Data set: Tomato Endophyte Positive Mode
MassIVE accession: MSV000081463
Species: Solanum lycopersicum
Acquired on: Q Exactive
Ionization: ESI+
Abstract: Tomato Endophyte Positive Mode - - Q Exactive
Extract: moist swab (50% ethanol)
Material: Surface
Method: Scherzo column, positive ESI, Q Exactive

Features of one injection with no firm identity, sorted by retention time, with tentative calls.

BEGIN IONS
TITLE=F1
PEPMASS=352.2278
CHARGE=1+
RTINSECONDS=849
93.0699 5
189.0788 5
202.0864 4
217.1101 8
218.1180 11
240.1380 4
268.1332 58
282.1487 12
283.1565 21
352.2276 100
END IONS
Ion C23H30NO2+, likely [M+H]+ of C23H29NO2; structure open. Estimated probability 0.73.
Peak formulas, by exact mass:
93.0699 C7H9+
202.0864 C12H12NO2+ (loss of C11H18)
217.1101 C13H15NO2+•
218.1180 C13H16NO2+ (loss of C10H14)
240.1380 C16H18NO+ (loss of C7H12O)
268.1332 C17H18NO2+ (loss of C6H12)
282.1487 C18H20NO2+ (loss of C5H10)
283.1565 C18H21NO2+•
352.2276 precursor

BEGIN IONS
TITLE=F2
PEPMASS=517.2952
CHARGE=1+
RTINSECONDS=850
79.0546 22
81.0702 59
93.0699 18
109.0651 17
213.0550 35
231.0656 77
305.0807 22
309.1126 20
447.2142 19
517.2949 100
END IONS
Best ion formula, uncertain: C33H41O5+. Estimated probability 0.59.
Peak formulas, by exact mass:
79.0546 C6H7+
81.0702 C6H9+
93.0699 C7H9+
109.0651 C7H9O+
213.0550 C13H9O3+
231.0656 C13H11O4+
305.0807 C19H13O4+
309.1126 C19H17O4+
517.2949 precursor

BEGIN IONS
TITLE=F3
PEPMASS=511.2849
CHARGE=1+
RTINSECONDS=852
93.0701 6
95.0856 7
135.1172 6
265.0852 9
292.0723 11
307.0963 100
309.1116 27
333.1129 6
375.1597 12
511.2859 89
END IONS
Tentative formulas, best first: C34H39O4+ (97% of fragment height). By mass alone: 135.1172 C10H15+, 95.0856 C7H11+, 93.0701 C7H9+.

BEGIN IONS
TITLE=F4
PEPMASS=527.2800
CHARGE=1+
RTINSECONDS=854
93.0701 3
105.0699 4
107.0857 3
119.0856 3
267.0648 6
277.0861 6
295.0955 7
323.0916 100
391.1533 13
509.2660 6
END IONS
Tentative formulas, best first: C34H39O5+ (92% of fragment height); C26H43N2O7S+ (100% of fragment height). Under C34H39O5+: peaks explained: 391.1533 C24H23O5+, 323.0916 C19H15O5+, 295.0955 C18H15O4+, 277.0861 C18H13O3+, 267.0648 C16H11O4+.

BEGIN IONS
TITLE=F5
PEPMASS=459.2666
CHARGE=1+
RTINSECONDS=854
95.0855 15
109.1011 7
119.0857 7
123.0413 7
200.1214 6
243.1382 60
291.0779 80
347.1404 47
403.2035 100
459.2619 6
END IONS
Best ion formula, uncertain: C27H40O4P+. Estimated probability 0.54.
Peak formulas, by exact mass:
95.0855 C7H11+
109.1011 C8H13+
119.0857 C9H11+
291.0779 C15H16O4P+ (loss of C12H24)
347.1404 C19H24O4P+ (loss of C8H16)
403.2035 C23H32O4P+ (loss of C4H8)
459.2619 precursor

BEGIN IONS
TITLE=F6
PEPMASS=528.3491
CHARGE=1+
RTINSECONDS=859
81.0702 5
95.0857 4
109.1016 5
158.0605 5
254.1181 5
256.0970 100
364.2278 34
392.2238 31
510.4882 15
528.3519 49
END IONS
Tentative formulas, best first: C35H46NO3+ (86% of fragment height).

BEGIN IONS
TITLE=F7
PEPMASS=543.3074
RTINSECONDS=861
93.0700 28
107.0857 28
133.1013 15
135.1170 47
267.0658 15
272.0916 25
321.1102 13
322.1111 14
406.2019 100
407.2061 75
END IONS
Tentative formulas, best first: C30H43N2O7+ (82% of fragment height). By mass alone: 135.1170 C10H15+, 133.1013 C10H13+, 107.0857 C8H11+, 93.0700 C7H9+.

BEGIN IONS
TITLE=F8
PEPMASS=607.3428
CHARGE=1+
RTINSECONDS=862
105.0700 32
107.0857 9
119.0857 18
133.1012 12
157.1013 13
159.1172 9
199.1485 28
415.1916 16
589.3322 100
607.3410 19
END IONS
Tentative formulas, best first: C40H47O5+ (100% of fragment height); C28H51N2O12+ (96% of fragment height). Top candidate: [M+H]+ of C40H46O5. Under C40H47O5+: main product ions: 589.3322 C40H45O4+, 415.1916 C27H27O4+, 199.1485 C15H19+, 159.1172 C12H15+, 157.1013 C12H13+, 133.1012 C10H13+, 119.0857 C9H11+, 107.0857 C8H11+, 105.0700 C8H9+. Losses from the precursor: H2O to 589.3322.
